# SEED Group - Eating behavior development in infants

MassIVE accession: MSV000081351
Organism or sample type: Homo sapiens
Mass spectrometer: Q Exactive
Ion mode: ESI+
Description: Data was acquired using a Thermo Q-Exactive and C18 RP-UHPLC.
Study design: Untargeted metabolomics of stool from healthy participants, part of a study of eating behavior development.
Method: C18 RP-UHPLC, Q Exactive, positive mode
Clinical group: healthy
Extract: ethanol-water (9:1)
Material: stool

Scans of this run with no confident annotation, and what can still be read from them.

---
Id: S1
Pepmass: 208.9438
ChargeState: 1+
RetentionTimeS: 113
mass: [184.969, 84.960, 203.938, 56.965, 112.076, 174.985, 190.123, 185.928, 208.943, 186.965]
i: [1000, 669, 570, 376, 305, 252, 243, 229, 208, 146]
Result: Likely metal adduct ion. Estimated probability 0.52.

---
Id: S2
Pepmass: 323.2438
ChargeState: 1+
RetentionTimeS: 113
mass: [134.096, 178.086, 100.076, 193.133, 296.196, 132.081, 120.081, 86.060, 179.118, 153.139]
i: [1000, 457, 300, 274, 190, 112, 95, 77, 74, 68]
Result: Tentative formulas, best first: C17H31N4O2+, score 0.89. Under C17H31N4O2+: peaks explained: 193.133 C11H17N2O+, 179.118 C10H15N2O+, 178.086 C10H12NO2+, 153.139 C9H17N2+, 134.096 C9H12N+, 132.081 C9H10N+, 120.081 C8H10N+, 100.076 C5H10NO+, 86.060 C4H8NO+.

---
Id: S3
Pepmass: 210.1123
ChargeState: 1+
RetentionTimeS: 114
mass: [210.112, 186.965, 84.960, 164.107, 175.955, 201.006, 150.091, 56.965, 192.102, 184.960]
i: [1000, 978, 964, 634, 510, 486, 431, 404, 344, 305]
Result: Best ion formula, uncertain: C11H16NO3+. This scan alone may not settle the call.

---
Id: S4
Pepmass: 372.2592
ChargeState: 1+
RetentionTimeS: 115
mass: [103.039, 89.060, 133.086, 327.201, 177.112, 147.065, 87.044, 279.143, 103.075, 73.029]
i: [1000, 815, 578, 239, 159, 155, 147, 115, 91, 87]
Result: Ion C16H38NO8+, likely [M+NH4]+ of C16H34O8; structure open. Estimated probability 0.83.
Assigned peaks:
  327.201: C14H31O8+ (C2H7N lost)
  177.112: C8H17O4+ (C8H21NO4 lost)
  147.065: C6H11O4+
  103.075: C5H11O2+
  103.039: C4H7O3+
  89.060: C4H9O2+
  87.044: C4H7O2+
  73.029: C3H5O2+
Structure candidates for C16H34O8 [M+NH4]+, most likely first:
  CCOCCOCCOCCOCCOCCOCCOCCO: 13%
  something else: 87%

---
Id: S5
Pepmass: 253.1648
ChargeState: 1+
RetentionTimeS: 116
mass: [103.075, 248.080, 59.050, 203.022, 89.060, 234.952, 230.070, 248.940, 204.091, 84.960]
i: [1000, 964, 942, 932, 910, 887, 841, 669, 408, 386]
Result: Low-mass fragments fit 103.075 C5H11O2+, 89.060 C4H9O2+, 59.050 C3H7O+. Possible markers: 89.060 (polyethylene glycol unit).

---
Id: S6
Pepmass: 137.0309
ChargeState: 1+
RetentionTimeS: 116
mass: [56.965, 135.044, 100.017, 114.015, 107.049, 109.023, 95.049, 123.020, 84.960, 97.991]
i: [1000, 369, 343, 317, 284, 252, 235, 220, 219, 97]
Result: No confident match or formula.

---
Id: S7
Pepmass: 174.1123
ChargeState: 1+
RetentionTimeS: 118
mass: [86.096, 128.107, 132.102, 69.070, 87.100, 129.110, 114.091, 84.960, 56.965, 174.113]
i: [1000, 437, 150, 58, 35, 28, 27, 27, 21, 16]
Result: Tentatively N-acetyl-l-leucine, CC(=O)NC(CC(C)C)C(=O)O or a related isomer (C8H15NO3, [M+H]+). Estimated probability 0.63.
Assigned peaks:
  174.113: C8H16NO3+ (precursor)
  132.102: C6H14NO2+ (C2H2O lost)
  128.107: C7H14NO+ (CH2O2 lost)
  86.096: C5H12N+ (C3H4O3 lost)
  69.070: C5H9+ (C3H7NO3 lost)
Structure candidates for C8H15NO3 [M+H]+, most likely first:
  N-acetyl-l-leucine, CC(=O)NC(CC(C)C)C(=O)O: 63%
  N-Acetyl-allo-isoleucine, CCC(C)C(NC(C)=O)C(=O)O: 6%
  N-acetyl-d-norleucine, CCCCC(NC(C)=O)C(=O)O: 6%
  something else: 25%

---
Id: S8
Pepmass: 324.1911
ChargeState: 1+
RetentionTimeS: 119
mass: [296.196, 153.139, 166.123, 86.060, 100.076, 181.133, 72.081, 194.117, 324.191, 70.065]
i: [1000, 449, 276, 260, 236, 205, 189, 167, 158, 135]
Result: Ion C16H26N3O4+, likely [M+H]+ of C16H25N3O4; structure open. This scan alone may not settle the call. Estimated probability 0.78.
Assigned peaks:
  324.191: C16H26N3O4+ (precursor)
  296.196: C15H26N3O3+ (CO lost)
  194.117: C11H16NO2+ (C5H10N2O2 lost)
  181.133: C10H17N2O+ (C6H9NO3 lost)
  166.123: C10H16NO+ (C6H10N2O3 lost)
  153.139: C9H17N2+ (C7H9NO4 lost)
  100.076: C5H10NO+
  86.060: C4H8NO+
  72.081: C4H10N+
  70.065: C4H8N+

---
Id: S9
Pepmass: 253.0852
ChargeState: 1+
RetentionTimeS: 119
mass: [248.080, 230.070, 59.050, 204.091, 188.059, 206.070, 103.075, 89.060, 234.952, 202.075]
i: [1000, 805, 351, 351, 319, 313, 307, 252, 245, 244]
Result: Reads as calcium adduct ion (CaC10H17N2O3+). Estimated probability 0.60.

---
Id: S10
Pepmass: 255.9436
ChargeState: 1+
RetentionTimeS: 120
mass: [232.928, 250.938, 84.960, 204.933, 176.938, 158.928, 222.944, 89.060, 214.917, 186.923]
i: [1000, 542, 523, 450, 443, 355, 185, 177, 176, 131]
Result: Likely inorganic or metal-containing ion. Estimated probability 0.80.

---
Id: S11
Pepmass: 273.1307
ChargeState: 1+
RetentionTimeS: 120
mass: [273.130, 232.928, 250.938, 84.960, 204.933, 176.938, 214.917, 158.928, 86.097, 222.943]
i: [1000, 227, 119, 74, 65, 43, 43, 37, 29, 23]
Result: Likely inorganic or metal-containing ion. Estimated probability 0.80.

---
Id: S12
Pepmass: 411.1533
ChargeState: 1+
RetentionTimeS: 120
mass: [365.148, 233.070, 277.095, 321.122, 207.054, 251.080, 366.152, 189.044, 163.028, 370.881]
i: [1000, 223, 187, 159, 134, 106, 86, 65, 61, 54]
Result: Mass differences fit CH2O2 to 365.148. Tentative formulas, best first: C14H27N4O8S+, score 0.09.

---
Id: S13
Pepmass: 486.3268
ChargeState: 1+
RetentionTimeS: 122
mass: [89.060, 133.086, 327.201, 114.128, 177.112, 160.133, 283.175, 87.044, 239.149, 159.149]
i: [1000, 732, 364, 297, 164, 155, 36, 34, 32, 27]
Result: Best ion formula, uncertain: C22H48NO10+. Estimated probability 0.65.
Assigned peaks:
  327.201: C14H31O8+ (C8H17NO2 lost)
  177.112: C8H17O4+
  160.133: C8H18NO2+
  114.128: C7H16N+
  89.060: C4H9O2+

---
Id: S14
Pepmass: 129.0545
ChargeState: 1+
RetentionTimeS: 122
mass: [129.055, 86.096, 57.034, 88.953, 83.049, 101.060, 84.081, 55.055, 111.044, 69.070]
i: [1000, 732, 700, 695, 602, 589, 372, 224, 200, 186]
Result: Mass differences fit H2O to 111.044, CO to 101.060, CH2O2 to 83.049, C2H2O3 to 55.055. Low-mass fragments fit 111.044 C6H7O2+, 101.060 C5H9O2+, 83.049 C5H7O+, 69.070 C5H9+, 57.034 C3H5O+, 55.055 C4H7+.

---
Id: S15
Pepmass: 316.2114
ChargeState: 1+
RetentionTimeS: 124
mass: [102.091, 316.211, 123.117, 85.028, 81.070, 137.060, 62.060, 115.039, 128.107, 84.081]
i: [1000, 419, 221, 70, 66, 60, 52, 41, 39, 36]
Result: Ion C16H30NO5+, likely [M+H]+ of C16H29NO5; structure open. Estimated probability 0.84.
Assigned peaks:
  316.211: C16H30NO5+ (precursor)
  137.060: C8H9O2+ (C8H21NO3 lost)
  123.117: C9H15+ (C7H15NO5 lost)
  115.039: C5H7O3+
  102.091: C5H12NO+
  85.028: C4H5O2+
  81.070: C6H9+
  62.060: C2H8NO+
Structure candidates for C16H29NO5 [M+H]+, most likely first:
  CC1(C)CC(OC(=O)CCCC(=O)O)CC(C)(C)N1CCO (in silico): 5%
  COC(=O)CCC(=O)OCCN1C(C)(C)CC(O)CC1(C)C: 3%
  COC(=O)CCC(=O)OC1CC(C)(C)N(CCO)C(C)(C)C1 (in silico): 3%
  something else: 89%

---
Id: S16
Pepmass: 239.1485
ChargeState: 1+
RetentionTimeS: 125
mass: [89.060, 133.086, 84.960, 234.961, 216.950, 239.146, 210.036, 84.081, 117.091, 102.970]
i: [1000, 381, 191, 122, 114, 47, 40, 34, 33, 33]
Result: [M+H]+ of C10H22O6, probably pentaethylene glycol, OCCOCCOCCOCCOCCO. Likely class: Organooxygen compounds. Estimated probability 0.86.
Assigned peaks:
  89.060: C4H9O2+ (piece *CCOCCO)
Structure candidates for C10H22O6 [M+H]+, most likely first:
  pentaethylene glycol, OCCOCCOCCOCCOCCO: 86%
  something else: 14%

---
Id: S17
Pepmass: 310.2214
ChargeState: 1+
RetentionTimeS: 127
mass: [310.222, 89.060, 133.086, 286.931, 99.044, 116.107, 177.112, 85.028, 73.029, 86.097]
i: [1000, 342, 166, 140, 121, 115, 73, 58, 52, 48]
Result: Best ion formula, uncertain: C14H32NO6+. This scan alone may not settle the call. Estimated probability 0.69.
Assigned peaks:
  310.222: C14H32NO6+ (precursor)
  177.112: C8H17O4+ (C6H15NO2 lost)
  116.107: C6H14NO+ (C8H18O5 lost)
  99.044: C5H7O2+
  89.060: C4H9O2+
  86.097: C5H12N+
  85.028: C4H5O2+
  73.029: C3H5O2+

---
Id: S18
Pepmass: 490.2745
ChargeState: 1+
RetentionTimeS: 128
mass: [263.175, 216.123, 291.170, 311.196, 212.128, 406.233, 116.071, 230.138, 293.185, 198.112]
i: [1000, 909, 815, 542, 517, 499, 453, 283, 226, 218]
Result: Ion C22H40N3O9+, likely [M+H]+ of C22H39N3O9; structure open. This scan alone may not settle the call. Estimated probability 0.77.
Assigned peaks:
  406.233: C21H32N3O5+ (CH8O4 lost)
  311.196: C16H27N2O4+ (C6H13NO5 lost)
  293.185: C16H25N2O3+ (C6H15NO6 lost)
  263.175: C15H23N2O2+
  230.138: C11H20NO4+
  216.123: C10H18NO4+
  212.128: C11H18NO3+
  198.112: C10H16NO3+
  116.071: C5H10NO2+

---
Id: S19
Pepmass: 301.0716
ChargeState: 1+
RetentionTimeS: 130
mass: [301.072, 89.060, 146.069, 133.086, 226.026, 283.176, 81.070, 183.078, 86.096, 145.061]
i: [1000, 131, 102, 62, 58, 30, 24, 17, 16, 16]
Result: [M+Na]+ of C12H14N4O2S, probably Sulfisomidine, Cc1cc(NS(=O)(=O)c2ccc(N)cc2)nc(C)n1. Likely class: Benzene and substituted derivatives. Estimated probability 0.81.
Assigned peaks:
  301.072: C12H14N4NaO2S+ (precursor)
  146.069: C6H9N3Na+ (C6H5NO2S lost)
  145.061: C6H8N3Na+•
  81.070: C6H9+
Structure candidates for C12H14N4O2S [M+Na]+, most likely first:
  Sulfisomidine, Cc1cc(NS(=O)(=O)c2ccc(N)cc2)nc(C)n1: 81%
  something else: 19%

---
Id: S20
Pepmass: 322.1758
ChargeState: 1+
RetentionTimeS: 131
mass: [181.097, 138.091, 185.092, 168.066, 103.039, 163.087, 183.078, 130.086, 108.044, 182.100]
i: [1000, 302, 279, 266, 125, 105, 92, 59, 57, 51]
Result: Ion C16H24N3O4+, likely [M+H]+ of C16H23N3O4; structure open. This scan alone may not settle the call. Estimated probability 0.86.
Assigned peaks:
  185.092: C8H13N2O3+ (C8H11NO lost)
  181.097: C9H13N2O2+ (C7H11NO2 lost)
  168.066: C8H10NO3+ (C8H14N2O lost)
  163.087: C9H11N2O+ (C7H13NO3 lost)
  138.091: C8H12NO+ (C8H12N2O3 lost)
  130.086: C6H12NO2+ (C10H12N2O2 lost)
  108.044: C6H6NO+
  103.039: C4H7O3+
Structure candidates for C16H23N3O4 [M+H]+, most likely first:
  Gly-Phe-Val, CC(C)C(NC(=O)C(Cc1ccccc1)NC(=O)CN)C(=O)O: 20%
  something else: 80%

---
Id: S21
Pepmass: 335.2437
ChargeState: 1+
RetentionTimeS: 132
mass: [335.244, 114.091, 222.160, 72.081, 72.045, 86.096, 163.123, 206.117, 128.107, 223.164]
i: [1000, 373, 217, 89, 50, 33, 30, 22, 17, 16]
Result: Best ion formula, uncertain: C18H31N4O2+. This ion alone may not settle the call. Estimated probability 0.59.
Assigned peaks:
  335.244: C18H31N4O2+ (precursor)
  222.160: C12H20N3O+ (C6H11NO lost)
  206.117: C12H16NO2+ (C6H15N3 lost)
  163.123: C10H15N2+ (C8H16N2O2 lost)
  128.107: C7H14NO+
  114.091: C6H12NO+
  86.096: C5H12N+
  72.081: C4H10N+
  72.045: C3H6NO+

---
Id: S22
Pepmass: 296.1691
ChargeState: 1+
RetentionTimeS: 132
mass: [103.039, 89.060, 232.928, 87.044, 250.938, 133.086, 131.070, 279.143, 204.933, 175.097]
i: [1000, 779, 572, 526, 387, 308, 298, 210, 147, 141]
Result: [M+NH4]+ of C12H22O7; best candidate, uncertain: 1,4,7,10,13,16-hexaoxacyclooctadecan-2-one, O=C1COCCOCCOCCOCCOCCO1. Estimated probability 0.61.
Assigned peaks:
  279.143: C12H23O7+ (NH3 lost)
  175.097: C8H15O4+ (C4H11NO3 lost)
  131.070: C6H11O3+ (C6H15NO4 lost)
  103.039: C4H7O3+ (C8H19NO4 lost)
  89.060: C4H9O2+
  87.044: C4H7O2+
Structure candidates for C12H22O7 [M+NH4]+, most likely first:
  1,4,7,10,13,16-hexaoxacyclooctadecan-2-one, O=C1COCCOCCOCCOCCOCCO1: 61%
  something else: 39%

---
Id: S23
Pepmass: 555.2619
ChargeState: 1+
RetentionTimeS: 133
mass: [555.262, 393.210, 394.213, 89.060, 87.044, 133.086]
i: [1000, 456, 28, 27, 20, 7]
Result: Ion C22H44NaO14+, likely [M+Na]+ of C22H44O14; structure open. Estimated probability 0.78.
Assigned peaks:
  555.262: C22H44NaO14+ (precursor)
  393.210: C16H34NaO9+ (C6H10O5 lost)
  89.060: C4H9O2+
  87.044: C4H7O2+
Structure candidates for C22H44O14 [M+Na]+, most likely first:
  OCCOCCOCCOCCOCCOCCOCCOCCOC1OC(CO)C(O)C(O)C1O (in silico): 18%
  something else: 82%

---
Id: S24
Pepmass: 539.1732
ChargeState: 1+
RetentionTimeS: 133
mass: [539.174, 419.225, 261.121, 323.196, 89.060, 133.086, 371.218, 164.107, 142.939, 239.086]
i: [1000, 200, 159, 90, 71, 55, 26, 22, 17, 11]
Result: Low-mass fragments fit 164.107 C10H14NO+, 89.060 C4H9O2+. Possible markers: 89.060 (polyethylene glycol unit).

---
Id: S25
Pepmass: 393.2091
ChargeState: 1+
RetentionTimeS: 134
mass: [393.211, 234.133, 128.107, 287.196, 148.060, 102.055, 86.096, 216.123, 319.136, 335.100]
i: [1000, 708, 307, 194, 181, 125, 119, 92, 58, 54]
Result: Low-mass fragments fit 128.107 C7H14NO+, 102.055 C4H8NO2+, 86.096 C5H12N+. Possible markers: 86.096 (leucine or isoleucine immonium).

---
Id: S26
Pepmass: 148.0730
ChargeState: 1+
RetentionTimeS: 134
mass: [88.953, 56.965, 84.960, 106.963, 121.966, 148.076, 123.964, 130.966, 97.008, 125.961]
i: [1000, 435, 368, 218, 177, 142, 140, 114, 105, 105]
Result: Ion formula C7H11NNaO+; adduct and structure open. This ion alone may not settle the call. Some main peaks are unassigned, so the spectrum may be mixed.

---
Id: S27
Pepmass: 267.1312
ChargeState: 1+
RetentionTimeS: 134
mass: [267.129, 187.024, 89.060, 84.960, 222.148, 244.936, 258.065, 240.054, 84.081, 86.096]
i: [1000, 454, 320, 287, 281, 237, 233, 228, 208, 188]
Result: Low-mass fragments fit 89.060 C4H9O2+, 86.096 C5H12N+, 84.081 C5H10N+. Possible markers: 89.060 (polyethylene glycol unit), 86.096 (leucine or isoleucine immonium), 84.081 (lysine or pipecolate immonium).

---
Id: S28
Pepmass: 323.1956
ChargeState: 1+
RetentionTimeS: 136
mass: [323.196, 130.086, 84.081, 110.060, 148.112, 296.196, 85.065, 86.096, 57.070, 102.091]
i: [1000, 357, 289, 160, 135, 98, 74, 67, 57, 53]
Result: Best ion formula, uncertain: C17H27N2O4+. Estimated probability 0.73.
Assigned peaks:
  323.196: C17H27N2O4+ (precursor)
  148.112: C10H14N+ (C7H13NO4 lost)
  130.086: C6H12NO2+ (C11H15NO2 lost)
  110.060: C6H8NO+
  102.091: C5H12NO+
  86.096: C5H12N+
  85.065: C5H9O+
  84.081: C5H10N+
  57.070: C4H9+

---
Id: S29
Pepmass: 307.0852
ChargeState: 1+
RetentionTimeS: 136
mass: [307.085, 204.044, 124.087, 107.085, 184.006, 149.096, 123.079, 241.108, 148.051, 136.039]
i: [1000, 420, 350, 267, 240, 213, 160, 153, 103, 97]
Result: [M+H]+ of C13H14N4O3S; best candidate, uncertain: Cc1cc(C)nc(NS(=O)(=O)c2ccc(NC=O)cc2)n1. Likely class: Benzene and substituted derivatives. Estimated probability 0.70.
Assigned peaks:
  307.085: C13H15N4O3S+ (precursor)
  241.108: C13H13N4O+ (H2O2S lost)
  204.044: C6H10N3O3S+ (C7H5N lost)
  184.006: C7H6NO3S+ (C6H9N3 lost)
  149.096: C10H13O+ (C3H2N4O2S lost)
  148.051: C7H6N3O+ (C6H9NO2S lost)
  136.039: C7H6NO2+ (C6H9N3OS lost)
  124.087: C6H10N3+ (C7H5NO3S lost)
  123.079: C6H9N3+•
  107.085: C8H11+ (C5H4N4O3S lost)
Structure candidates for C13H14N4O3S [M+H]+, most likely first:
  Cc1cc(C)nc(NS(=O)(=O)c2ccc(NC=O)cc2)n1: 70%
  something else: 30%

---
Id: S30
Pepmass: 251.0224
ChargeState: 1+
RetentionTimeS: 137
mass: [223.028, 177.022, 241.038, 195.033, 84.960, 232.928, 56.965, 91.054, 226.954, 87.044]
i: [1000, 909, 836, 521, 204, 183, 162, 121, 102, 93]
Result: Reads as calcium adduct ion (CaC10H11O5+). Estimated probability 0.69.
